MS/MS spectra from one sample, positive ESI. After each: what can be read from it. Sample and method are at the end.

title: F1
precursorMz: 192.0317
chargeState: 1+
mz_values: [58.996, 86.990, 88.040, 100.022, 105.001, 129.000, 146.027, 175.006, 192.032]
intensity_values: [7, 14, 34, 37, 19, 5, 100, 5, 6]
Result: [M+H]+ of C6H9NO4S; best candidate, uncertain: 2-methyl-1,3-thiazolidine-2,4-dicarboxylic acid, CC1(C(=O)O)NC(C(=O)O)CS1. Likely class: Carboxylic acids and derivatives. Confidence 0.50. Eluted at 452 s. Energy setting: 35.
Peak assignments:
- 192.032 C6H10NO4S+ (precursor)
- 175.006 C6H7O4S+ (loss of NH3)
- 146.027 C5H8NO2S+ (loss of CH2O2)
- 129.000 C5H5O2S+ (loss of CH5NO2)
- 105.001 C3H5O2S+ (loss of C3H5NO2)
- 100.022 C4H6NS+ (loss of C2H4O4)
- 88.040 C3H6NO2+ (loss of C3H4O2S)
- 86.990 C3H3OS+ (loss of C3H7NO3)
- 58.996 C2H3S+ (loss of C4H7NO4)
Ranked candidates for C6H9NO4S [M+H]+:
- 2-methyl-1,3-thiazolidine-2,4-dicarboxylic acid, CC1(C(=O)O)NC(C(=O)O)CS1, p=50%
- 2-(carboxymethyl)-1,3-thiazolidine-4-carboxylic acid, O=C(O)CC1NC(C(=O)O)CS1, p=8%
- 2-methyl-1,3-thiazolidine-2,5-dicarboxylic acid, CC1(C(=O)O)NCC(C(=O)O)S1, p=5%
- thiomorpholine-3,5-dicarboxylic acid, O=C(O)C1CSCC(C(=O)O)N1, p=4%
- none of these, p=33%

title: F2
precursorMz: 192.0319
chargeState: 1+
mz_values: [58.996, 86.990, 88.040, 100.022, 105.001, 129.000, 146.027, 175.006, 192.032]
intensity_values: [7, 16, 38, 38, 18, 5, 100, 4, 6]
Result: [M+H]+ of C6H9NO4S; best candidate, uncertain: 2-methyl-1,3-thiazolidine-2,4-dicarboxylic acid, CC1(C(=O)O)NC(C(=O)O)CS1. Likely class: Carboxylic acids and derivatives. Confidence 0.50. Eluted at 475 s. Energy setting: 35.
Peak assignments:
- 192.032 C6H10NO4S+ (precursor)
- 175.006 C6H7O4S+ (loss of NH3)
- 146.027 C5H8NO2S+ (loss of CH2O2)
- 129.000 C5H5O2S+ (loss of CH5NO2)
- 105.001 C3H5O2S+ (loss of C3H5NO2)
- 100.022 C4H6NS+ (loss of C2H4O4)
- 88.040 C3H6NO2+ (loss of C3H4O2S)
- 86.990 C3H3OS+ (loss of C3H7NO3)
- 58.996 C2H3S+ (loss of C4H7NO4)
Ranked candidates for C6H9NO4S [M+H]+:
- 2-methyl-1,3-thiazolidine-2,4-dicarboxylic acid, CC1(C(=O)O)NC(C(=O)O)CS1, p=50%
- 2-(carboxymethyl)-1,3-thiazolidine-4-carboxylic acid, O=C(O)CC1NC(C(=O)O)CS1, p=8%
- 2-methyl-1,3-thiazolidine-2,5-dicarboxylic acid, CC1(C(=O)O)NCC(C(=O)O)S1, p=5%
- thiomorpholine-3,5-dicarboxylic acid, O=C(O)C1CSCC(C(=O)O)N1, p=4%
- none of these, p=33%

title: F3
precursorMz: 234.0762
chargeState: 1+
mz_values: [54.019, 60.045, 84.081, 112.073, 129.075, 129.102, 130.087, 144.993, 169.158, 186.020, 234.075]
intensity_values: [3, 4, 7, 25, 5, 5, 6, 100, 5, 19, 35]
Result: [M+Na]+ of C7H17NO4S; best candidate, uncertain: C[N+](C)(CCO)CCCS(=O)(=O)[O-]. Likely class: Organic sulfonic acids and derivatives. Confidence 0.51. Eluted at 509 s. Energy setting: 35.
Peak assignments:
- 234.075 C7H17NNaO4S+ (precursor)
- 144.993 C3H6NaO3S+ (loss of C4H11NO)
- 130.087 C6H12NO2+ (loss of CH5NaO2S)
- 112.073 C4H11NNaO+ (loss of C3H6O3S)
- 84.081 C5H10N+ (loss of C2H7NaO4S)
- 60.045 C2H6NO+ (loss of C5H11NaO3S)
Ranked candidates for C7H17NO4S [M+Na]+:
- C[N+](C)(CCO)CCCS(=O)(=O)[O-], p=51%
- none of these, p=49%

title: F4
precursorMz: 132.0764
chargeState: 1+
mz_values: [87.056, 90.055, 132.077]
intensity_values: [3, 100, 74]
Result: [M+H]+ of C4H9N3O2, probably Creatine, CN(CC(=O)O)C(=N)N. Likely class: Carboxylic acids and derivatives. Confidence 0.86. Eluted at 436 s. Energy setting: 35.
Peak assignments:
- 132.077 C4H10N3O2+ (precursor)
- 90.055 C3H8NO2+ (loss of CH2N2)
Ranked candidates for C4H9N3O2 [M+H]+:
- Creatine, CN(CC(=O)O)C(=N)N, p=86%
- none of these, p=14%

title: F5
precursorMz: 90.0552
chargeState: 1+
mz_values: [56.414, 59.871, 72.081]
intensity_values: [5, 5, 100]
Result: Ion formula C3H8NO2+; adduct and structure open. A better scan would help confirm this. Some main peaks are unassigned, so the spectrum may be mixed. The spectrum may be mixed. Eluted at 465 s. Energy setting: 35.

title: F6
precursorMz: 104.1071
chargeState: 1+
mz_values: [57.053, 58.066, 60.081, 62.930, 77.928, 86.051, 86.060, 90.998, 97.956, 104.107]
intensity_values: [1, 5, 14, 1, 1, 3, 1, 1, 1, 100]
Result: Ion formula probably C5H14NO+. A better scan would help confirm this. Confidence 0.90. Eluted at 439 s. Energy setting: 35.
Peak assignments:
- 104.107 C5H14NO+ (precursor)
- 60.081 C3H10N+ (loss of C2H4O)
- 58.066 C3H8N+ (loss of C2H6O)

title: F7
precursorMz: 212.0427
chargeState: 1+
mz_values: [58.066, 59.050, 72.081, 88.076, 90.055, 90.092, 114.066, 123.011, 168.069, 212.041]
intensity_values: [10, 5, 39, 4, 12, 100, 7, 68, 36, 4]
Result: Ion formula probably C4H11N3O5P+. The spectrum may be mixed. Eluted at 489 s. Energy setting: 35.

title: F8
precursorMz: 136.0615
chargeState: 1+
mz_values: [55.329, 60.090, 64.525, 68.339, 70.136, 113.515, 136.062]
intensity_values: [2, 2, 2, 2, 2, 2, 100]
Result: Ion formula C5H6N5+; adduct and structure open. Possibly formed in the source. The spectrum may be mixed. Eluted at 479 s. Energy setting: 35.

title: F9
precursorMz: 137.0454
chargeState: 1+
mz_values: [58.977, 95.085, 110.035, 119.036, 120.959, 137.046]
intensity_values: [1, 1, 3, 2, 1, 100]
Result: C5H5N4O+; most likely C5H4N4O as [M+H]+. No structure assigned. Confidence 0.87. Eluted at 505 s. Energy setting: 35.
Peak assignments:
- 137.046 C5H5N4O+ (precursor)
- 119.036 C5H3N4+ (loss of H2O)
- 110.035 C4H4N3O+ (loss of HCN)
Ranked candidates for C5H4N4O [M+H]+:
- Allopurinol, Oc1ncnc2n[nH]cc12, p=44%
- Hypoxanthine, Oc1ncnc2nc[nH]c12, p=10%
- none of these, p=46%

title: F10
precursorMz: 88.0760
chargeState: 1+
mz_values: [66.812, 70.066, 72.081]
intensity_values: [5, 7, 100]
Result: Ion formula C4H10NO+; adduct and structure open. Eluted at 525 s. Energy setting: 35.

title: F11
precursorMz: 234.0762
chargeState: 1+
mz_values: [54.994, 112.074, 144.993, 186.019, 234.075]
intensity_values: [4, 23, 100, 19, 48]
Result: [M+Na]+ of C7H17NO4S; best candidate, uncertain: C[N+](C)(CCO)CCCS(=O)(=O)[O-]. Likely class: Organic sulfonic acids and derivatives. Confidence 0.52. Eluted at 458 s. Energy setting: 35.
Peak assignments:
- 234.075 C7H17NNaO4S+ (precursor)
- 144.993 C3H6NaO3S+ (loss of C4H11NO)
- 112.074 C4H11NNaO+ (loss of C3H6O3S)
Ranked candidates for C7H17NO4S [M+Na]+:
- C[N+](C)(CCO)CCCS(=O)(=O)[O-], p=52%
- none of these, p=48%

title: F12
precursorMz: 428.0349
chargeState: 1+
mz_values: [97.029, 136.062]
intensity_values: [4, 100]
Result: [M+H]+ of C10H15N5O10P2; best candidate, uncertain: Adenosine 5'-diphosphate, Nc1ncnc2c1ncn2C1OC(COP(=O)(O)OP(=O)(O)O)C(O)C1O. Likely class: Purine nucleotides. Confidence 0.69. Eluted at 496 s. Energy setting: 35.
Peak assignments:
- 136.062 C5H6N5+
- 97.029 C5H5O2+
Ranked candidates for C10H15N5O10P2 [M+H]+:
- Adenosine 5'-diphosphate, Nc1ncnc2c1ncn2C1OC(COP(=O)(O)OP(=O)(O)O)C(O)C1O, p=69%
- Adenosine 3',5'-diphosphate, Nc1ncnc2c1ncn2C1OC(COP(=O)(O)O)C(OP(=O)(O)O)C1O, p=5%
- none of these, p=26%

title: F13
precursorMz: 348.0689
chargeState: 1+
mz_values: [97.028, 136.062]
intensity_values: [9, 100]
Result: Ion formula C10H15N5O7P+; adduct and structure open. A better scan would help confirm this. Confidence 0.98. Eluted at 465 s. Energy setting: 35.
Peak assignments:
- 136.062 C5H6N5+
- 97.028 C5H5O2+
Ranked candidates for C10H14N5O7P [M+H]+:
- adenosine 5'-monophosphate, Nc1ncnc2c1ncn2C1OC(COP(=O)(O)O)C(O)C1O, p=40%
- 2'-Adenylic acid, Nc1ncnc2c1ncn2C1OC(CO)C(O)C1OP(=O)(O)O, p=9%
- 7-(5-O-phosphono-ribofuranosyl)-7H-purin-2-amine, N=c1nc2ncn(C3OC(COP(=O)(O)O)C(O)C3O)c2c[nH]1, p=3%
- 3'-AMP, Nc1ncnc2c1ncn2C1OC(CO)C(OP(=O)(O)O)C1O, p=3%
- none of these, p=45%

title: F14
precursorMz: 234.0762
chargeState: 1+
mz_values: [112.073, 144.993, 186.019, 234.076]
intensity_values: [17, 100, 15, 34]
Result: [M+Na]+ of C7H17NO4S; best candidate, uncertain: C[N+](C)(CCO)CCCS(=O)(=O)[O-]. Likely class: Organic sulfonic acids and derivatives. Confidence 0.53. Eluted at 482 s. Energy setting: 35.
Peak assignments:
- 234.076 C7H17NNaO4S+ (precursor)
- 144.993 C3H6NaO3S+ (loss of C4H11NO)
- 112.073 C4H11NNaO+ (loss of C3H6O3S)
Ranked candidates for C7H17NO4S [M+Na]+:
- C[N+](C)(CCO)CCCS(=O)(=O)[O-], p=53%
- none of these, p=47%

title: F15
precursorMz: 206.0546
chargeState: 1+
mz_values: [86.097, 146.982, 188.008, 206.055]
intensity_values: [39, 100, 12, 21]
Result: [M+Na]+ of C5H14NO4P, probably Phosphocholine, C[N+](C)(C)CCOP(=O)([O-])O. Likely class: Organic phosphoric acids and derivatives. Confidence 0.88. Eluted at 455 s. Energy setting: 35.
Peak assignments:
- 206.055 C5H14NNaO4P+ (precursor)
- 146.982 C2H5NaO4P+ (loss of C3H9N)
- 86.097 C5H12N+ (loss of H2NaO4P)
Ranked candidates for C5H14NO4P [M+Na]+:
- Phosphocholine, C[N+](C)(C)CCOP(=O)([O-])O, p=88%
- none of these, p=12%

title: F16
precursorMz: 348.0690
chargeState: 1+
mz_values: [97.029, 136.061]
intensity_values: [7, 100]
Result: Tentatively adenosine 5'-monophosphate, Nc1ncnc2c1ncn2C1OC(COP(=O)(O)O)C(O)C1O or a related isomer (C10H14N5O7P, [M+H]+). A better scan would help confirm this. Confidence 0.69. Eluted at 442 s. Energy setting: 35.
Peak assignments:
- 136.061 C5H6N5+
- 97.029 C5H5O2+
Ranked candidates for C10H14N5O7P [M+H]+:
- adenosine 5'-monophosphate, Nc1ncnc2c1ncn2C1OC(COP(=O)(O)O)C(O)C1O, p=40%
- 2'-Adenylic acid, Nc1ncnc2c1ncn2C1OC(CO)C(O)C1OP(=O)(O)O, p=11%
- 7-(5-O-phosphono-ribofuranosyl)-7H-purin-2-amine, N=c1nc2ncn(C3OC(COP(=O)(O)O)C(O)C3O)c2c[nH]1, p=4%
- 3'-AMP, Nc1ncnc2c1ncn2C1OC(CO)C(OP(=O)(O)O)C1O, p=3%
- N=c1ncn(C2OC(COP(=O)(O)O)C(O)C2O)c2nc[nH]c12, p=3%
- none of these, p=39%

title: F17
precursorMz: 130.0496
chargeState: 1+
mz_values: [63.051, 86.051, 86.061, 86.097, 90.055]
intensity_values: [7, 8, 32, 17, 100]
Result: [M+H-H2O]+ of C5H9NO4; best candidate, uncertain: glutamic acid, NC(CCC(=O)O)C(=O)O. This ion alone may not settle the call. Confidence 0.52. The spectrum may be mixed. Eluted at 499 s. Energy setting: 35.
Peak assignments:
- 86.061 C4H8NO+ (loss of CO2)

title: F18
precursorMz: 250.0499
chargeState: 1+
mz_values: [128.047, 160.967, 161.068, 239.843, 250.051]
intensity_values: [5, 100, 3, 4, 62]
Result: Likely inorganic or metal-containing ion. Confidence 0.65. Eluted at 433 s. Energy setting: 35.

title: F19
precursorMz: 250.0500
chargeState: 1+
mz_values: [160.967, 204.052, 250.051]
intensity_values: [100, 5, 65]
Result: Likely inorganic or metal-containing ion. Confidence 0.65. Eluted at 455 s. Energy setting: 35.

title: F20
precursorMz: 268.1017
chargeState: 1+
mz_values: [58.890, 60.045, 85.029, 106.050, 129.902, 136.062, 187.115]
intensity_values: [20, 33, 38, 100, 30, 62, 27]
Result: C10H14N5O4+; most likely C10H13N5O4 as [M+H]+. No structure assigned. Confidence 0.71. Eluted at 505 s. Energy setting: 35.
Peak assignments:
- 136.062 C5H6N5+ (loss of C5H8O4)
- 106.050 C3H8NO3+ (loss of C7H6N4O)
- 85.029 C4H5O2+ (loss of C6H9N5O2)
- 60.045 C2H6NO+
Ranked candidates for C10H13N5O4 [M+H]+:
- Adenosine, Nc1ncnc2c1ncn2C1OC(CO)C(O)C1O, p=17%
- 2-(hydroxymethyl)-5-(2-imino-1H-purin-9-yl)oxolane-3,4-diol, N=c1nc2c(c[nH]1)ncn2C1OC(CO)C(O)C1O, p=5%
- none of these, p=78%

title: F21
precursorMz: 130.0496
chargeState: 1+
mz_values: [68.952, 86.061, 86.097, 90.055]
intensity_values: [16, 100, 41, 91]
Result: Ion formula C5H8NO3+; adduct and structure open. A better scan would help confirm this. Confidence 0.96. The spectrum may be mixed. Eluted at 522 s. Energy setting: 35.
Peak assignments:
- 86.061 C4H8NO+ (loss of CO2)

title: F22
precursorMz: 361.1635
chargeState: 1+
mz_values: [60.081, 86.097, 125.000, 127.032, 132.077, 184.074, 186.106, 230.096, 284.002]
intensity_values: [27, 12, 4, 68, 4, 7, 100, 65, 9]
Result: Small ions: 86.097 C5H12N+, 60.081 C3H10N+. No confident formula. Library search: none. Eluted at 433 s. Energy setting: 35.

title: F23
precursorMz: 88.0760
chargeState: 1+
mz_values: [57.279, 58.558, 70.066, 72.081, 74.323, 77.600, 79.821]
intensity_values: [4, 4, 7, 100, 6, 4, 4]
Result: Ion formula C4H10NO+; adduct and structure open. Eluted at 502 s. Energy setting: 35.

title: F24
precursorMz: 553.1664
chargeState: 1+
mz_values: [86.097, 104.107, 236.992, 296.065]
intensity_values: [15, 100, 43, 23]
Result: Ion formula probably C16H40KN2O12P2+. This ion alone may not settle the call. Confidence 0.77. Eluted at 430 s. Energy setting: 35.
Peak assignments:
- 104.107 C5H14NO+
- 86.097 C5H12N+

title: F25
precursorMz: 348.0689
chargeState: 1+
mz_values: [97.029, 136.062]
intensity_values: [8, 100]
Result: C10H15N5O7P+; most likely C10H14N5O7P as [M+H]+. No structure assigned. Confidence 0.77. Eluted at 495 s. Energy setting: 35.
Peak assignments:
- 136.062 C5H6N5+
- 97.029 C5H5O2+
Ranked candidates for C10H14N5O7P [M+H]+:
- adenosine 5'-monophosphate, Nc1ncnc2c1ncn2C1OC(COP(=O)(O)O)C(O)C1O, p=44%
- 2'-Adenylic acid, Nc1ncnc2c1ncn2C1OC(CO)C(O)C1OP(=O)(O)O, p=8%
- 3'-AMP, Nc1ncnc2c1ncn2C1OC(CO)C(OP(=O)(O)O)C1O, p=3%
- none of these, p=45%

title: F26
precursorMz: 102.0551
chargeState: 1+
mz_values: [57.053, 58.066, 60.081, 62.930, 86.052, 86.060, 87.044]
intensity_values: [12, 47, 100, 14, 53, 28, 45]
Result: Ion formula probably C4H8NO2+. A better scan would help confirm this. Some main peaks are unassigned, so the spectrum may be mixed. Eluted at 445 s. Energy setting: 35.

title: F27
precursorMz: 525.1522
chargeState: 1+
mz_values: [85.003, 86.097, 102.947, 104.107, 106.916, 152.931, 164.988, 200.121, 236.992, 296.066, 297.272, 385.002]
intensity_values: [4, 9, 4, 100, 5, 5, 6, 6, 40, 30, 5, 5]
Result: Small ions: 104.107 C5H14NO+, 86.097 C5H12N+. No confident formula. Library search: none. Eluted at 433 s. Energy setting: 35.

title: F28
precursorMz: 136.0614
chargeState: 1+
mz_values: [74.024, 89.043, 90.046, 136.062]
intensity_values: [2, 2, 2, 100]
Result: Ion formula probably C5H6N5+. A better scan would help confirm this. The spectrum may be mixed. Eluted at 445 s. Energy setting: 35.

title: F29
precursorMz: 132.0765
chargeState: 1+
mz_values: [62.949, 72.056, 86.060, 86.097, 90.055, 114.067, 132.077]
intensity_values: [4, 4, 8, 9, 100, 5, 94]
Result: [M+H]+ of C4H9N3O2, probably Creatine, CN(CC(=O)O)C(=N)N. Likely class: Carboxylic acids and derivatives. Confidence 0.88. Eluted at 469 s. Energy setting: 35.
Peak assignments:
- 132.077 C4H10N3O2+ (precursor)
- 114.067 C4H8N3O+ (loss of H2O)
- 90.055 C3H8NO2+ (loss of CH2N2)
Ranked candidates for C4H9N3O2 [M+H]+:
- Creatine, CN(CC(=O)O)C(=N)N, p=88%
- none of these, p=12%

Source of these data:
Species: Mus musculus
Acquired on: Thermo Q Exactive Orbitrap
Preparation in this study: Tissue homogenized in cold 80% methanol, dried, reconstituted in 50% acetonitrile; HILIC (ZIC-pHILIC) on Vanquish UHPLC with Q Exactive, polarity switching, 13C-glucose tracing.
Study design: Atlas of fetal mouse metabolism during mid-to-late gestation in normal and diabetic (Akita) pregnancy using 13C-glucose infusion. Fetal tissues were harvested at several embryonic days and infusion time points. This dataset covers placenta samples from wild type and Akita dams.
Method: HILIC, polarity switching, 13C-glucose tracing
Material: placenta
Genotype: Akita (diabetic dam)
This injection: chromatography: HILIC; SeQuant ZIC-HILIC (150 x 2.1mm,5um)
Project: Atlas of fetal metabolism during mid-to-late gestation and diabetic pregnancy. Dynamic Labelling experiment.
